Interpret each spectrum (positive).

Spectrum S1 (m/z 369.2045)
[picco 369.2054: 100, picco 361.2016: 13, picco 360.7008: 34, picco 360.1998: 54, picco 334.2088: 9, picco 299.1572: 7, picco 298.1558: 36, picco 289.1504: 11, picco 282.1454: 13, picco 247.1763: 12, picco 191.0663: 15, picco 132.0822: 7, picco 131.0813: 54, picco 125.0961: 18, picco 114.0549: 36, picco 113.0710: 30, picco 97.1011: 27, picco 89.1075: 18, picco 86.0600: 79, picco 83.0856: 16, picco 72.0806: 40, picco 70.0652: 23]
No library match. No confident formula. Small ions: 131.0813 C5H11N2O2+, 114.0549 C5H8NO2+, 113.0710 C5H9N2O+, 86.0600 C4H8NO+, 72.0806 C4H10N+. It comes off at 1.1 min.

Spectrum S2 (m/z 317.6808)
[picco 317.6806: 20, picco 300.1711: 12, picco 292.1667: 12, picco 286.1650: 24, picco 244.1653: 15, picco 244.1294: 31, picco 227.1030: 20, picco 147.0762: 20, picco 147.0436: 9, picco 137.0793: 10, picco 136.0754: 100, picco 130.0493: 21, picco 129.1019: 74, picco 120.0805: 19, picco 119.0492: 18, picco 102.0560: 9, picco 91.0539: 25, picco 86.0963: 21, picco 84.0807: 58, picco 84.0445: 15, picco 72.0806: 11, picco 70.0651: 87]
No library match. No confident formula. Small ions: 91.0539 C7H7+, 86.0963 C5H12N+, 84.0807 C5H10N+, 84.0445 C4H6NO+, 70.0651 C4H8N+. Often a marker: 91.0539 (benzyl or tropylium), 86.0963 (leucine or isoleucine immonium), 84.0807 (lysine or pipecolate immonium); isomers are possible. It comes off at 1.1 min.

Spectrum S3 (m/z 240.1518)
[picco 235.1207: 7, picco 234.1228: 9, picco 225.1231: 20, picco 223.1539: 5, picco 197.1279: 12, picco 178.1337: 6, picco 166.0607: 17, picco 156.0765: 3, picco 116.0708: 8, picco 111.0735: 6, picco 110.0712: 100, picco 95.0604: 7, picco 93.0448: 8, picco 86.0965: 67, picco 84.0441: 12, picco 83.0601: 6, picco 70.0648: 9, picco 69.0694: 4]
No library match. No confident formula. Small ions: 110.0712 C5H8N3+, 95.0604 C5H7N2+, 93.0448 C5H5N2+, 86.0965 C5H12N+, 70.0648 C4H8N+. Often a marker: 110.0712 (histidine immonium), 86.0965 (leucine or isoleucine immonium); isomers are possible. It comes off at 1.1 min.

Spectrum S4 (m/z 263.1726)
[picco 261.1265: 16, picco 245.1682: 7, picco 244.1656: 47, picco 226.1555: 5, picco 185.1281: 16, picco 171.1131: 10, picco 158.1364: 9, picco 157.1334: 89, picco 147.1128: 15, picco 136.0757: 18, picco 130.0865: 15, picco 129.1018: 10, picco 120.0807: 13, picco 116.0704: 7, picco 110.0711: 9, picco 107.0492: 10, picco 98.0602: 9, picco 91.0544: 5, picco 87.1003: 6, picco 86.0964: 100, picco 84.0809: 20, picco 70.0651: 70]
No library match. No confident formula. Small ions: 147.1128 C6H15N2O2+, 130.0865 C6H12NO2+, 86.0964 C5H12N+, 84.0809 C5H10N+, 70.0651 C4H8N+. Often a marker: 86.0964 (leucine or isoleucine immonium), 84.0809 (lysine or pipecolate immonium), 70.0651 (proline immonium); isomers are possible. It comes off at 1.1 min.

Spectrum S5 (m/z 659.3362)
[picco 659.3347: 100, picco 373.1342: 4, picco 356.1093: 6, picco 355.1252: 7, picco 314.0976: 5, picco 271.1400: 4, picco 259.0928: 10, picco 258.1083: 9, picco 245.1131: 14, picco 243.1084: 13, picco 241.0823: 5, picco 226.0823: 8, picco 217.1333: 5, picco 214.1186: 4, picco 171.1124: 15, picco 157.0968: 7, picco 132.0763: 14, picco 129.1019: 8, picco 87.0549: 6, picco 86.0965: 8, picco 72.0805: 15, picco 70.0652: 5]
Main product ions: 171.1124 C8H15N2O2+, 72.0805 C4H10N+. C27H47N8O11+; most likely C27H46N8O11 as [M+H]+. No structure assigned. Confidence 0.78. It comes off at 1.3 min.

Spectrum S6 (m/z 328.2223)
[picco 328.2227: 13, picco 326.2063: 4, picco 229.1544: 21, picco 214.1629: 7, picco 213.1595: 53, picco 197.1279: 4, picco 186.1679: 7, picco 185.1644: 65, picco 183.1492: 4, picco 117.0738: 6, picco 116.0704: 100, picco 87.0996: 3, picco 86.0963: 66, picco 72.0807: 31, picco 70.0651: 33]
[M+H]+ of C16H29N3O4; a weak lead is Leu-Val-Pro, CC(C)CC(N)C(=O)NC(C(=O)N1CCCC1C(=O)O)C(C)C or something close to it. Likely class: Carboxylic acids and derivatives. Confidence 0.52. It comes off at 1.3 min.
Candidates for C16H29N3O4 [M+H]+, with the chance of each: Ile-Val-Pro, CCC(C)C(N)C(=O)NC(C(=O)N1CCCC1C(=O)O)C(C)C (10%); Val-Ile-Pro, CCC(C)C(NC(=O)C(N)C(C)C)C(=O)N1CCCC1C(=O)O (8%); Leu-Val-Pro, CC(C)CC(N)C(=O)NC(C(=O)N1CCCC1C(=O)O)C(C)C (6%); Val-Leu-Pro, CC(C)CC(NC(=O)C(N)C(C)C)C(=O)N1CCCC1C(=O)O (4%); not listed (72%)

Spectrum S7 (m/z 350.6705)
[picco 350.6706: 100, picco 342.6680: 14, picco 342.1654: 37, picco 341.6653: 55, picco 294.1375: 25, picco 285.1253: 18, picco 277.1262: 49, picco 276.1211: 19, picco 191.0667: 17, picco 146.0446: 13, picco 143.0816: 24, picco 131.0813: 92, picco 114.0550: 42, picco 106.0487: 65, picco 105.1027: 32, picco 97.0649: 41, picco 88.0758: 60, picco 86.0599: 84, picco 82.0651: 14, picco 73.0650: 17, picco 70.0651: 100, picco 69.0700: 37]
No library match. No confident formula. Small ions: 131.0813 C5H11N2O2+, 114.0550 C5H8NO2+, 88.0758 C4H10NO+, 86.0599 C4H8NO+, 70.0651 C4H8N+. Often a marker: 70.0651 (proline immonium); isomers are possible. It comes off at 1.3 min.

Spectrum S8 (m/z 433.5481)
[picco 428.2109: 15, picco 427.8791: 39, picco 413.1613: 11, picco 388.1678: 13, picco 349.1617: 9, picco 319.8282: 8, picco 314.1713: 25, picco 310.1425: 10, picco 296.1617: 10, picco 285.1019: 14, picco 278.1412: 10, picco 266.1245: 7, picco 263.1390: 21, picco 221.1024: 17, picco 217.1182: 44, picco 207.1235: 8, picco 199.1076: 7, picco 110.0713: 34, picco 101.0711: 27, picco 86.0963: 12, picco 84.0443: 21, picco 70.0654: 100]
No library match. No confident formula. Small ions: 110.0713 C5H8N3+, 101.0711 C4H9N2O+, 86.0963 C5H12N+, 84.0443 C4H6NO+, 70.0654 C4H8N+. Often a marker: 110.0713 (histidine immonium), 84.0443 (glutamate or glutamine fragment), 70.0654 (proline immonium); isomers are possible. It comes off at 1.3 min.

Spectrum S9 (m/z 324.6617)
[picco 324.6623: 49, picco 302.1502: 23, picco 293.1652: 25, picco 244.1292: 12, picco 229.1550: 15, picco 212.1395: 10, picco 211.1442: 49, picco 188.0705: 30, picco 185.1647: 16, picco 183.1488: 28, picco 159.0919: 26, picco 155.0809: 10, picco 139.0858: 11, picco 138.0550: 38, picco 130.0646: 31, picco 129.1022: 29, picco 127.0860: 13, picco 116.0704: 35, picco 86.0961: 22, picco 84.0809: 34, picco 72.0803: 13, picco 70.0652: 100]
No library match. No confident formula. Small ions: 116.0704 C5H10NO2+, 86.0961 C5H12N+, 84.0809 C5H10N+, 72.0803 C4H10N+, 70.0652 C4H8N+. Often a marker: 86.0961 (leucine or isoleucine immonium), 84.0809 (lysine or pipecolate immonium), 70.0652 (proline immonium); isomers are possible. It comes off at 1.4 min.

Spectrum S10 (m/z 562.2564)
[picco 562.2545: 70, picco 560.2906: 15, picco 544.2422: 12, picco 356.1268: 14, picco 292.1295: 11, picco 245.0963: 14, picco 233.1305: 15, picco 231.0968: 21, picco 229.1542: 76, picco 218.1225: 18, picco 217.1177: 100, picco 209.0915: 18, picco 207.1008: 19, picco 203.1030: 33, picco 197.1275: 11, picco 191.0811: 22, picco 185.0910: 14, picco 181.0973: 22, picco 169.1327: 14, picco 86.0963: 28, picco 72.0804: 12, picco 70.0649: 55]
Ion formula probably C23H40N5O9S+. The call may need more than this one scan. Confidence 0.60. It comes off at 1.5 min.

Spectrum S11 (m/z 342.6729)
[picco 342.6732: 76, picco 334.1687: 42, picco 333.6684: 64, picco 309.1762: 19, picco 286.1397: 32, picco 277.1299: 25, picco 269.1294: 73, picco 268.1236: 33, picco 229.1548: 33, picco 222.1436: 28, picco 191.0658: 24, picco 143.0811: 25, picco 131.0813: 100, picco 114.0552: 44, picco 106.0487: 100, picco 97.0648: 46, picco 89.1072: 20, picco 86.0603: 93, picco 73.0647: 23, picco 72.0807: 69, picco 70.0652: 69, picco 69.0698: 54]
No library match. No confident formula. Small ions: 131.0813 C5H11N2O2+, 86.0603 C4H8NO+, 72.0807 C4H10N+, 70.0652 C4H8N+, 69.0698 C5H9+. Often a marker: 70.0652 (proline immonium); isomers are possible. It comes off at 1.6 min.

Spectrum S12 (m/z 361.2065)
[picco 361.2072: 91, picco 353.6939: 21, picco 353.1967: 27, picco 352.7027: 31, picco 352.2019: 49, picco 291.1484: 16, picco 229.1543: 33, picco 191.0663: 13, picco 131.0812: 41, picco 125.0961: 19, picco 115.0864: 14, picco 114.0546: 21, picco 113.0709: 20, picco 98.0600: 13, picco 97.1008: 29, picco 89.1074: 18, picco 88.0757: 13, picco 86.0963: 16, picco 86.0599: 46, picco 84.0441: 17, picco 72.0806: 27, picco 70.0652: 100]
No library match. No confident formula. Small ions: 131.0812 C5H11N2O2+, 97.1008 C7H13+, 86.0599 C4H8NO+, 72.0806 C4H10N+, 70.0652 C4H8N+. Often a marker: 70.0652 (proline immonium); isomers are possible. It comes off at 1.6 min.

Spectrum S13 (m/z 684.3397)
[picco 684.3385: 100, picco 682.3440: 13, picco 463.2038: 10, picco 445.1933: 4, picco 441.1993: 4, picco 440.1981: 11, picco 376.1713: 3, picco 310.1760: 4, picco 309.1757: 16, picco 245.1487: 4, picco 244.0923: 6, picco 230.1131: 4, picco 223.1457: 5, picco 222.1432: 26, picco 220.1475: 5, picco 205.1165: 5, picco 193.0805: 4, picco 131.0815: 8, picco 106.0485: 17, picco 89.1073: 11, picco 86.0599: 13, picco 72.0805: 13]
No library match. No confident formula. Small ions: 131.0815 C5H11N2O2+, 89.1073 C4H13N2+, 86.0599 C4H8NO+, 72.0805 C4H10N+. It comes off at 1.6 min.

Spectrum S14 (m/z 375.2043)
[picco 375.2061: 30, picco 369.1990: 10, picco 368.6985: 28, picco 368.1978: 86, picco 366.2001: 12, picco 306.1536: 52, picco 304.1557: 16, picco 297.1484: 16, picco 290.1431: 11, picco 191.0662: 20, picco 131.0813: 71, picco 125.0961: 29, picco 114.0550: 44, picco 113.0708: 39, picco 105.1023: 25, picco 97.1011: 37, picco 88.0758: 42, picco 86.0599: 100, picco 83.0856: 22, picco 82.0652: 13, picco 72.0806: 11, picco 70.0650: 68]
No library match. No confident formula. Small ions: 131.0813 C5H11N2O2+, 114.0550 C5H8NO2+, 88.0758 C4H10NO+, 86.0599 C4H8NO+, 70.0650 C4H8N+. Often a marker: 70.0650 (proline immonium); isomers are possible. It comes off at 1.6 min.

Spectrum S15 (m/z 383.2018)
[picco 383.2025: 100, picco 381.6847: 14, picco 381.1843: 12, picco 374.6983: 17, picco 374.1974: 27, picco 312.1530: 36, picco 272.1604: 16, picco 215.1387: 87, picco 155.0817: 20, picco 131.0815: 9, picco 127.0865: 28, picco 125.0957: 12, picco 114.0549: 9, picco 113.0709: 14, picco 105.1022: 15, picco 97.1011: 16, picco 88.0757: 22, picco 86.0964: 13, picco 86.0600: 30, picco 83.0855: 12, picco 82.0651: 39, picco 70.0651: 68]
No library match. No confident formula. Small ions: 155.0817 C7H11N2O2+, 88.0757 C4H10NO+, 86.0600 C4H8NO+, 82.0651 C5H8N+, 70.0651 C4H8N+. Often a marker: 70.0651 (proline immonium); isomers are possible. It comes off at 1.7 min.

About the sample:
Source: Burkholderia cenocepacia
Acquired on: impact II
Preparation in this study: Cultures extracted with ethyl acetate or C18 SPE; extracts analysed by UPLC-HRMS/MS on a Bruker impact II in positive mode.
This injection: extract: C18 SPE; strain: J2315; medium: M9 minimal medium; method: positive mode, impact II
Study: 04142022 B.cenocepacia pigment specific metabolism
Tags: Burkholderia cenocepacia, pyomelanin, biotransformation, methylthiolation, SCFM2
